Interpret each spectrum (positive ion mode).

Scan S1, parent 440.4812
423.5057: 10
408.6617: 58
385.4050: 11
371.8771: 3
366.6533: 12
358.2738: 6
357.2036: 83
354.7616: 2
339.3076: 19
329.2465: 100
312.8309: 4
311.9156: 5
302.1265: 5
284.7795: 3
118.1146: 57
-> Composition C29H62NO+; not identified further. A better scan would help confirm this. Some main peaks are unassigned, so the spectrum may be mixed. tR 69.9 min.

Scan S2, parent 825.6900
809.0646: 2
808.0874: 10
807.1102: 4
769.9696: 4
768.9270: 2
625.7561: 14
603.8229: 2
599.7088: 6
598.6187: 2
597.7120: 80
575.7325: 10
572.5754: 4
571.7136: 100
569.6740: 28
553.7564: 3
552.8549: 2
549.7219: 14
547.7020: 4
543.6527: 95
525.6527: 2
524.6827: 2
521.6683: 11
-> Composition C51H94NaO6+; not identified further. A better scan would help confirm this. tR 69.9 min.

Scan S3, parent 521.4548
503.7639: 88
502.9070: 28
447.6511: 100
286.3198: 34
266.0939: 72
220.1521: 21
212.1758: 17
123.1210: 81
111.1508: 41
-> Composition C33H61O4+; not identified further. A better scan would help confirm this. tR 69.9 min.

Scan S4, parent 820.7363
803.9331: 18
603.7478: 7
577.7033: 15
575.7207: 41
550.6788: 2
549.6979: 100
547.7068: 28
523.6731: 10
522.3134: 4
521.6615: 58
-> Composition C51H98NO6+; not identified further. A better scan would help confirm this. tR 70.0 min.

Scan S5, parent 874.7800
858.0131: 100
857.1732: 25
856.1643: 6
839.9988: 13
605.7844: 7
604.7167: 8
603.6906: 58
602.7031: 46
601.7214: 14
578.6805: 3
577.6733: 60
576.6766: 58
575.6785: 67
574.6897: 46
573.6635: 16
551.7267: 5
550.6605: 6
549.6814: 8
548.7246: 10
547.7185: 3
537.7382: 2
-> Composition C55H104NO6+; not identified further. A better scan would help confirm this. tR 70.0 min.

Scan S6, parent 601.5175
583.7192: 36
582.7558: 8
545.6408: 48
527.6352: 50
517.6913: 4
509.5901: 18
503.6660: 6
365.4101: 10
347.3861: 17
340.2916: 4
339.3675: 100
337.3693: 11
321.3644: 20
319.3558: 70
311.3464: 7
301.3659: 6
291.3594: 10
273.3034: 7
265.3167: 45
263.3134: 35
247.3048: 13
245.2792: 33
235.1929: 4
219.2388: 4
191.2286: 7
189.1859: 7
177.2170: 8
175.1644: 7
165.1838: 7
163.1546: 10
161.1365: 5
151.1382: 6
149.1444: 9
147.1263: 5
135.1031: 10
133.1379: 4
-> Composition C39H69O4+; not identified further. A better scan would help confirm this. tR 70.1 min.

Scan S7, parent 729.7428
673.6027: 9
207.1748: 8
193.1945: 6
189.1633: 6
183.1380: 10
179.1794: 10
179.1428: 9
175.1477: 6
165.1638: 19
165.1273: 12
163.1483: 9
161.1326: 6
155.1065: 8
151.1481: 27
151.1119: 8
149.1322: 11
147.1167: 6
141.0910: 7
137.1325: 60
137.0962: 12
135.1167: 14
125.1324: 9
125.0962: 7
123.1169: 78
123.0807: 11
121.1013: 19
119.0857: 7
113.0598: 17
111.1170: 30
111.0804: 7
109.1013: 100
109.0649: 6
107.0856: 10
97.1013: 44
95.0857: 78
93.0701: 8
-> Fragments with one fitting formula: 165.1638 C12H21+, 163.1483 C12H19+, 161.1326 C12H17+, 151.1481 C11H19+, 149.1322 C11H17+, 147.1167 C11H15+, 137.1325 C10H17+, 135.1167 C10H15+, 125.1324 C9H17+, 123.1169 C9H15+, 121.1013 C9H13+, 119.0857 C9H11+, 111.1170 C8H15+, 109.1013 C8H13+, 107.0856 C8H11+, 97.1013 C7H13+, 95.0857 C7H11+, 93.0701 C7H9+. Tentative formulas, best first: C50H97O2+ (97% of fragment height). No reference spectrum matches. tR 70.2 min.

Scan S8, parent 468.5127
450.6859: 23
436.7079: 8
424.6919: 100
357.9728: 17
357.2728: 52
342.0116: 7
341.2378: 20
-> Composition C31H66NO+; not identified further. A better scan would help confirm this. tR 70.2 min.

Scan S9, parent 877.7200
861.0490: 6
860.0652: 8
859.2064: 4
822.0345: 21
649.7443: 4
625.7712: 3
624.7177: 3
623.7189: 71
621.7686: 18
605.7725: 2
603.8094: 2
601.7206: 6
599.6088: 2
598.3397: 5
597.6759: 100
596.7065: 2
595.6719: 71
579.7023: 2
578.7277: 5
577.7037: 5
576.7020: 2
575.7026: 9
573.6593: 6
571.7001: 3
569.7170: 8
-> Composition C55H98NaO6+; not identified further. A better scan would help confirm this. tR 70.2 min.

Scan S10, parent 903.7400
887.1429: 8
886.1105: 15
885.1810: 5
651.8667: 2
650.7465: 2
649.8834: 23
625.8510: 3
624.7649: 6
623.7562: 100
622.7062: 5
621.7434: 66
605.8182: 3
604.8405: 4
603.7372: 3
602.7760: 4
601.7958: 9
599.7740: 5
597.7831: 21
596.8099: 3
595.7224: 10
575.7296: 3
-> Ion formula probably C57H100NaO6+. A better scan would help confirm this. tR 70.4 min.

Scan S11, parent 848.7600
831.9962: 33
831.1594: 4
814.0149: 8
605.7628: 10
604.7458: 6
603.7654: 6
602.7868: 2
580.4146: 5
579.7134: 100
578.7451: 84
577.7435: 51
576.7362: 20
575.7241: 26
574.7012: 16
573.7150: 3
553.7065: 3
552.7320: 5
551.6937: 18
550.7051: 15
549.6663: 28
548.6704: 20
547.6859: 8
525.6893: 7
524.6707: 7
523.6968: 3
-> Ion formula probably C53H100NO6+. The selected precursor is its M+2 isotope peak. tR 70.4 min.

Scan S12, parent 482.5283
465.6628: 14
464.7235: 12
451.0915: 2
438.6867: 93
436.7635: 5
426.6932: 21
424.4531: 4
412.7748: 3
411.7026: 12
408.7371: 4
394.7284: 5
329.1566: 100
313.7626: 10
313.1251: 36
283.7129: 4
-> Composition C32H68NO+; not identified further. A better scan would help confirm this. tR 70.5 min.

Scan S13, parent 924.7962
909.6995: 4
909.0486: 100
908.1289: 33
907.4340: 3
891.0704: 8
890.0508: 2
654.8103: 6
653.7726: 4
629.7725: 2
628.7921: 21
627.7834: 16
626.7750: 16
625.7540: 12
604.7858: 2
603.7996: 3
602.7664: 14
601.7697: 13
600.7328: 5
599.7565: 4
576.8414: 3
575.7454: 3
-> Ion formula probably C59H106NO6+. A better scan would help confirm this. Some main peaks are unassigned, so the spectrum may be mixed. tR 70.5 min.

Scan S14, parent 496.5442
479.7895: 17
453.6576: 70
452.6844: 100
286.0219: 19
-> Ion formula probably C33H70NO+. tR 70.6 min.

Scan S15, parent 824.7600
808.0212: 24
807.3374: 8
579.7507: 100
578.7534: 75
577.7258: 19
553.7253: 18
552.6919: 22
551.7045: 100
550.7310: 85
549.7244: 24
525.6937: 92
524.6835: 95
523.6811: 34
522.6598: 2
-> Ion formula probably C51H100NO6+. The selected precursor is its M+2 isotope peak. tR 70.6 min.

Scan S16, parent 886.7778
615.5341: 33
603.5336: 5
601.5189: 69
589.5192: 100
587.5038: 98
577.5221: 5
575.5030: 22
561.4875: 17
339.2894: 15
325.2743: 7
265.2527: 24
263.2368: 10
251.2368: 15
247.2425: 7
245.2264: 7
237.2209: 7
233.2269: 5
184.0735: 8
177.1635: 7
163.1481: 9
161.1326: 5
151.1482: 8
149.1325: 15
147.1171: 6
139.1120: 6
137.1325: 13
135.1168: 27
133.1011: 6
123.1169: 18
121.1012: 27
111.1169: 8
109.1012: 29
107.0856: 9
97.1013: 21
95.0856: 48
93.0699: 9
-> Ion formula probably C56H104NO6+. tR 70.6 min.
Peak formulas, by exact mass: 93.0699 C7H9+; 95.0856 C7H11+; 97.1013 C7H13+; 107.0856 C8H11+; 109.1012 C8H13+; 111.1169 C8H15+; 121.1012 C9H13+; 123.1169 C9H15+; 133.1011 C10H13+; 135.1168 C10H15+; 137.1325 C10H17+; 139.1120 C9H15O+; 147.1171 C11H15+; 149.1325 C11H17+; 151.1482 C11H19+; 161.1326 C12H17+; 163.1481 C12H19+; 177.1635 C13H21+; 233.2269 C17H29+; 237.2209 C16H29O+; 245.2264 C18H29+; 247.2425 C18H31+; 251.2368 C17H31O+; 263.2368 C18H31O+; 265.2527 C18H33O+; 325.2743 C20H37O3+; 339.2894 C21H39O3+; 561.4875 C36H65O4+; 575.5030 C37H67O4+; 577.5221 C37H69O4+; 587.5038 C38H67O4+; 589.5192 C38H69O4+; 601.5189 C39H69O4+; 603.5336 C39H71O4+; 615.5341 C40H71O4+

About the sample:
Source: Homo sapiens
MS platform: LTQ Orbitrap Velos
Preparation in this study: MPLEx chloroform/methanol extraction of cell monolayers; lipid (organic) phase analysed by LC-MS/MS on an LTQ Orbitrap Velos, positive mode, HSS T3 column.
Sample: method: lipidomics LC-MS/MS positive mode, HSS T3 column, LTQ Orbitrap Velos; treatment: mock infection; time: 24 h; material: primary human airway epithelial cells
Data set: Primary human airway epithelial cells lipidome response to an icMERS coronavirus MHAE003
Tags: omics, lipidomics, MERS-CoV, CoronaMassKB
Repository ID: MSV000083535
